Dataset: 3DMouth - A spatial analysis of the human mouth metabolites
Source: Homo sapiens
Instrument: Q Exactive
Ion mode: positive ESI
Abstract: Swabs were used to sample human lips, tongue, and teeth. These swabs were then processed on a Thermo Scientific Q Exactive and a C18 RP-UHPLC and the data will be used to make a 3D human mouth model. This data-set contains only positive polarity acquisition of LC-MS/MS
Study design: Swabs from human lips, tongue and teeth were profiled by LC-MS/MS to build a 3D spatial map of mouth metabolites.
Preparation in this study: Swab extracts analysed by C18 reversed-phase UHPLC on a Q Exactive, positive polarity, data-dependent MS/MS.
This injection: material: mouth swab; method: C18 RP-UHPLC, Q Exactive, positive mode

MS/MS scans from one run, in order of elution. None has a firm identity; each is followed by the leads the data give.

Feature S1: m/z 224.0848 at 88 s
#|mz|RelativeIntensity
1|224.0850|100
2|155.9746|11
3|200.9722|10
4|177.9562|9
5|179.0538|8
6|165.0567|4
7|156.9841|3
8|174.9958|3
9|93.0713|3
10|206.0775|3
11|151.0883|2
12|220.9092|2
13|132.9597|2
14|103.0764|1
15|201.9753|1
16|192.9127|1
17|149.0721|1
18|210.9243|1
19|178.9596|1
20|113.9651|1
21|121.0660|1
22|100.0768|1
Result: Fragments with one fitting formula: 93.0713 C7H9+.

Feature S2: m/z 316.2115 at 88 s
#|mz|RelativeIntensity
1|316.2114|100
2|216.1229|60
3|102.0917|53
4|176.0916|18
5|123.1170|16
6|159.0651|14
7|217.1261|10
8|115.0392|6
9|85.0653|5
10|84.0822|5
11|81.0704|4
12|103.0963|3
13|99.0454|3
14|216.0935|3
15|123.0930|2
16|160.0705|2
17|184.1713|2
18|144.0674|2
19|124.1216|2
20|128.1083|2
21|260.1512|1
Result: Tentatively COC(=O)CCC(=O)OCCN1C(C)(C)CC(O)CC1(C)C (C16H29NO5, [M+H]+).
Peak formulas, by exact mass: 316.2114: C16H30NO5+ (precursor) | 216.1229: C10H18NO4+ | 176.0916: C7H14NO4+ | 159.0651: C7H11O4+ | 123.1170: C9H15+ | 115.0392: C5H7O3+ | 102.0917: C5H12NO+ | 99.0454: C5H7O2+ | 85.0653: C5H9O+ | 84.0822: C5H10N+ | 81.0704: C6H9+
Ranked candidates for C16H29NO5 [M+H]+: COC(=O)CCC(=O)OCCN1C(C)(C)CC(O)CC1(C)C 63% | C=C(CC(=O)OC)OOCCN1C(C)(C)CC(O)CC1(C)C 6% | COC(=O)CCC(=O)OCCN1C(C)(C)CCC(O)C1(C)C 3% | something else 28%

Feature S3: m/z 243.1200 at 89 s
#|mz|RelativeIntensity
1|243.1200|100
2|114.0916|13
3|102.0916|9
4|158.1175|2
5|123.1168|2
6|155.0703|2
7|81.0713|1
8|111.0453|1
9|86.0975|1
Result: Composition C10H20NaO5+; not identified further. This ion alone may not settle the call.

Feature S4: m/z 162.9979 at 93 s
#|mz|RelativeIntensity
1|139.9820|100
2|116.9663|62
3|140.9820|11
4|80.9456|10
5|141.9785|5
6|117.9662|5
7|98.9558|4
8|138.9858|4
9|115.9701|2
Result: Reads as inorganic or metal-containing ion.

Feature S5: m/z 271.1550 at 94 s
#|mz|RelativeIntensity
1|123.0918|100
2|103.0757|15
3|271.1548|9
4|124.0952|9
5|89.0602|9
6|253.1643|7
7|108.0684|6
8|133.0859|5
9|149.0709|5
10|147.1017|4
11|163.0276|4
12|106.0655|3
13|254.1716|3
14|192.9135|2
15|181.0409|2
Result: Ion C15H19N4O+, likely [M+H]+ of C15H18N4O; structure open.
Peak formulas, by exact mass: 271.1548: C15H19N4O+ (precursor) | 149.0709: C8H9N2O+ | 123.0918: C7H11N2+
Ranked candidates for C15H18N4O [M+H]+: 1,3-bis(5-amino-2-methylphenyl)urea, Cc1ccc(N)cc1NC(=O)Nc1cc(N)ccc1C 34% | 1,3-bis(3-amino-4-methylphenyl)urea, Cc1ccc(NC(=O)Nc2ccc(C)c(N)c2)cc1N 12% | 1,3-bis(3-amino-2-methylphenyl)urea, Cc1c(N)cccc1NC(=O)Nc1cccc(N)c1C 5% | something else 49%

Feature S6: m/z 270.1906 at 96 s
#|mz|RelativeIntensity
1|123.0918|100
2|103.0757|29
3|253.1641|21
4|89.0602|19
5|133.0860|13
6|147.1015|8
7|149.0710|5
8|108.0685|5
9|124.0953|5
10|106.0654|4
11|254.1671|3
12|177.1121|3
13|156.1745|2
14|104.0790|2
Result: Composition C11H28NO6+; not identified further.

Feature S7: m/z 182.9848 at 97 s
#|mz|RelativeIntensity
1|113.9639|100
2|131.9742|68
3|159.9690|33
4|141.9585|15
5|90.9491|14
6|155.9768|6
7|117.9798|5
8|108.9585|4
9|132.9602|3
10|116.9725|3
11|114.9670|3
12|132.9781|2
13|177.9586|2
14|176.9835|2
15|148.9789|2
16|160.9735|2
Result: Reads as inorganic or metal-containing ion.

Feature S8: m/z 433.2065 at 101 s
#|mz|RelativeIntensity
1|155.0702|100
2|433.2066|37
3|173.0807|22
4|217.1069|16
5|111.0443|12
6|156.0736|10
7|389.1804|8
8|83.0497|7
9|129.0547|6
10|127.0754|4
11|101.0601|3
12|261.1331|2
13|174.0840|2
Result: Tentatively 1,4,7,14,17,20-hexaoxacyclohexacosane-8,13,21,26-tetrone, O=C1CCCCC(=O)OCCOCCOC(=O)CCCCC(=O)OCCOCCO1 (C20H32O10, [M+H]+). Class: Carboxylic acids and derivatives.
Peak formulas, by exact mass: 433.2066: C20H33O10+ (precursor) | 389.1804: C18H29O9+ loss of C2H4O | 217.1069: C10H17O5+ | 129.0547: C6H9O3+ | 111.0443: C6H7O2+ | 83.0497: C5H7O+
Ranked candidates for C20H32O10 [M+H]+: 1,4,7,14,17,20-hexaoxacyclohexacosane-8,13,21,26-tetrone, O=C1CCCCC(=O)OCCOCCOC(=O)CCCCC(=O)OCCOCCO1 67% | something else 33%

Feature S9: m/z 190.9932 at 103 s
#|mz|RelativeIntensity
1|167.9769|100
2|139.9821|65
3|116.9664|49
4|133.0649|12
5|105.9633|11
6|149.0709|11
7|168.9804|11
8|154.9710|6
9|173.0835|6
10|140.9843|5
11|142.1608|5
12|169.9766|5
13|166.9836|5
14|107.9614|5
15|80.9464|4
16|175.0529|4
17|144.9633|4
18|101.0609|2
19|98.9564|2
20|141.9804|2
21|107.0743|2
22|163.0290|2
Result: Reads as inorganic or metal-containing ion.

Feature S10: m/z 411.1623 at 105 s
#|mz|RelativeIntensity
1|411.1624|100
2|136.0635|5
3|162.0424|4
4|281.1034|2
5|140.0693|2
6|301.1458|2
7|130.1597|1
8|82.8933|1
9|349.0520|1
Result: Ion C16H23N6O7+, likely [M+H]+ of C16H22N6O7; structure open. A better scan would help confirm this.
Peak formulas, by exact mass: 411.1624: C16H23N6O7+ (precursor) | 162.0424: C6H4N5O+

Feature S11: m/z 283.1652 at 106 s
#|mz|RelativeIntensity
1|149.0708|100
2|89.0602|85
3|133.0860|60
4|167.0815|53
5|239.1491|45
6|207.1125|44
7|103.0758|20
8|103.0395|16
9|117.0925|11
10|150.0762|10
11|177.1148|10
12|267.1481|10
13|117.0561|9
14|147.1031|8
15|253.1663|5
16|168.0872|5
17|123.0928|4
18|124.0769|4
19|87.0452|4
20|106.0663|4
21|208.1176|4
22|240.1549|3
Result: Ion formula probably C14H23N2O4+.
Peak formulas, by exact mass: 207.1125: C11H15N2O2+ loss of C3H8O2 | 167.0815: C8H11N2O2+ | 149.0708: C8H9N2O+ | 147.1031: C7H15O3+ | 124.0769: C7H10NO+ | 123.0928: C7H11N2+ | 117.0925: C6H13O2+ | 117.0561: C5H9O3+ | 106.0663: C7H8N+ | 103.0758: C5H11O2+ | 103.0395: C4H7O3+ | 87.0452: C4H7O2+

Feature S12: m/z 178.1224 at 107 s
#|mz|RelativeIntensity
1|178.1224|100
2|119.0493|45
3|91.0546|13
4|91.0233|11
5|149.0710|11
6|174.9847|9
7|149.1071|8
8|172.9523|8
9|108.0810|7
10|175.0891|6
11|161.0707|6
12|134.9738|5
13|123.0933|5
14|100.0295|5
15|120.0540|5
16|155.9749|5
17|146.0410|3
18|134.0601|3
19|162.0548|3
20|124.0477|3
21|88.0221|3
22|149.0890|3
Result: Ion C11H16NO+, likely [M+H]+ of C11H15NO; structure open.

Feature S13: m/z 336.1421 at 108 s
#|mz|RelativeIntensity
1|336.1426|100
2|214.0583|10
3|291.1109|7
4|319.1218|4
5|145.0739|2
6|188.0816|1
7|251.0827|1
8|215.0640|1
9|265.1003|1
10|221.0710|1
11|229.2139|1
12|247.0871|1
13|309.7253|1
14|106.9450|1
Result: Ion formula probably C16H19N5NaO2+. A better scan would help confirm this.
Peak formulas, by exact mass: 336.1426: C16H19N5NaO2+ (precursor) | 251.0827: C15H11N2O2+ loss of CH8N3Na | 214.0583: C9H9N3NaO2+

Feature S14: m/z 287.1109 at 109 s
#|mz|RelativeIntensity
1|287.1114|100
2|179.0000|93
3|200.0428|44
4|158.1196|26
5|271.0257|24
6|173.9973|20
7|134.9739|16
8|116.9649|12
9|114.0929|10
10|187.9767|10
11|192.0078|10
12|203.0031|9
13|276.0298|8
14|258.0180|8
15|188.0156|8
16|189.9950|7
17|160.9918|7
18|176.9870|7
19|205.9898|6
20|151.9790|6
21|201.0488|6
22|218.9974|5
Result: Ion C12H16N4NaO3+, likely [M+Na]+ of C12H16N4O3; structure open. This ion alone may not settle the call.
Peak formulas, by exact mass: 287.1114: C12H16N4NaO3+ (precursor) | 200.0428: C8H7N3NaO2+ loss of C4H9NO | 114.0929: C6H12NO+

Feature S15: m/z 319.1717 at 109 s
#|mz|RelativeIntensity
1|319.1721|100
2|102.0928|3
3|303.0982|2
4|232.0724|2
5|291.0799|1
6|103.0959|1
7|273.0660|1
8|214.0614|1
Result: Composition C13H28NaO7+; not identified further. This ion alone may not settle the call.

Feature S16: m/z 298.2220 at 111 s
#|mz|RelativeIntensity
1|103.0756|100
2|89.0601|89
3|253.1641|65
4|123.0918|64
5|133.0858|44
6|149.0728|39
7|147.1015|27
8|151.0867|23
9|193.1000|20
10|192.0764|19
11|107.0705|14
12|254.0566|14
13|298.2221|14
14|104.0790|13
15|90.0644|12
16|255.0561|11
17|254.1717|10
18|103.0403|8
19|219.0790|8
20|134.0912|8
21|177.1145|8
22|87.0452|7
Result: Ion formula probably C13H32NO6+. A better scan would help confirm this.
Peak formulas, by exact mass: 298.2221: C13H32NO6+ (precursor) | 253.1641: C11H25O6+ loss of C2H7N | 147.1015: C7H15O3+ | 107.0705: C4H11O3+ | 103.0756: C5H11O2+ | 103.0403: C4H7O3+ | 89.0601: C4H9O2+ | 87.0452: C4H7O2+

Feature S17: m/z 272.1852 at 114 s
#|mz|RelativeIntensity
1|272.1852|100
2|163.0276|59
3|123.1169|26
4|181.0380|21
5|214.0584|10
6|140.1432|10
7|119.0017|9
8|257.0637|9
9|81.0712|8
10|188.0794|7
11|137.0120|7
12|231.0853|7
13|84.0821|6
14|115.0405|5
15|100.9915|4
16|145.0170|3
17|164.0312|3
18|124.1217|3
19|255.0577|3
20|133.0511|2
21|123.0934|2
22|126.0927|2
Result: Ion formula probably C14H26NO4+. A better scan would help confirm this.

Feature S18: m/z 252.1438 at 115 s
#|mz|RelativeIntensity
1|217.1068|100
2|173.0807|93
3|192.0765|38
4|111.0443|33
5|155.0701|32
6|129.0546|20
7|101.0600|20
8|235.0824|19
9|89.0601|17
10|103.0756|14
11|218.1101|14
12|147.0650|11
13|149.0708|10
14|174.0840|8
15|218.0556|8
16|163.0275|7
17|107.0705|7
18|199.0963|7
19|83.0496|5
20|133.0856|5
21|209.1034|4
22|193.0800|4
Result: [M+NH4]+ of C10H18O6; a weak lead is 6-[2-(2-hydroxyethoxy)ethoxy]-6-oxohexanoic acid, O=C(O)CCCCC(=O)OCCOCCO or something close to it.
Peak formulas, by exact mass: 217.1068: C10H17O5+ loss of H2O + NH3 | 209.1034: C8H17O6+ loss of C2H5N | 199.0963: C10H15O4+ loss of 2 H2O + NH3 | 147.0650: C6H11O4+ | 129.0546: C6H9O3+ | 111.0443: C6H7O2+ | 107.0705: C4H11O3+ | 103.0756: C5H11O2+ | 101.0600: C5H9O2+ | 89.0601: C4H9O2+ | 83.0496: C5H7O+
Ranked candidates for C10H18O6 [M+NH4]+: 6-[2-(2-hydroxyethoxy)ethoxy]-6-oxohexanoic acid, O=C(O)CCCCC(=O)OCCOCCO 41% | bis(2-hydroxyethyl) hexanedioate, O=C(CCCCC(=O)OCCO)OCCO 22% | bis(2-hydroxyethyl) 3-methylpentanedioate, CC(CC(=O)OCCO)CC(=O)OCCO 4% | something else 33%

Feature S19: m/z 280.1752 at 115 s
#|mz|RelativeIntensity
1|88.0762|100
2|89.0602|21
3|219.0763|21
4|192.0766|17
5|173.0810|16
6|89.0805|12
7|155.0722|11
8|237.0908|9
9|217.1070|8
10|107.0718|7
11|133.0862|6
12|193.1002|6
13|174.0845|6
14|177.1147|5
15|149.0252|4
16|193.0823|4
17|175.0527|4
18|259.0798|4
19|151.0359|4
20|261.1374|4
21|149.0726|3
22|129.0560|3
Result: Ion formula probably C12H26NO6+. A better scan would help confirm this.
Peak formulas, by exact mass: 217.1070: C10H17O5+ loss of C2H9NO | 107.0718: C4H11O3+ | 89.0602: C4H9O2+

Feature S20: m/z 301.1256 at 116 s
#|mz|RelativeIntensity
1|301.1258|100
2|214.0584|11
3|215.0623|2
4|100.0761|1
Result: Ion C13H18N4NaO3+, likely [M+Na]+ of C13H18N4O3; structure open. This ion alone may not settle the call.
Peak formulas, by exact mass: 301.1258: C13H18N4NaO3+ (precursor) | 214.0584: C9H9N3NaO2+ loss of C4H9NO | 100.0761: C5H10NO+

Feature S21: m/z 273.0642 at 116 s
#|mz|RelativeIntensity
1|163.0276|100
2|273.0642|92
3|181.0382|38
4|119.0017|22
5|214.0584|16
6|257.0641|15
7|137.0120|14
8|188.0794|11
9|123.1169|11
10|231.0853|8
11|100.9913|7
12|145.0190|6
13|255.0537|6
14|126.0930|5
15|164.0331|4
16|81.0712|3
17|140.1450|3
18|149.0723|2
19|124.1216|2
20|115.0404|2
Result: Ranked ion formulas (unconfirmed): C9H13N4O4S+ (score 0.09, explains 73%).

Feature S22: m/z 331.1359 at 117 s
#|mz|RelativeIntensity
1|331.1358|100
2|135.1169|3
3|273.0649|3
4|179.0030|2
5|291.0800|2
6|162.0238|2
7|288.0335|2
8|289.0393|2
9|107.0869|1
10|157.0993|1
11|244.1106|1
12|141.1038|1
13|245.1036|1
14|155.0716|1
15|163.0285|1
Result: Composition C13H24NaO8+; not identified further. This ion alone may not settle the call.
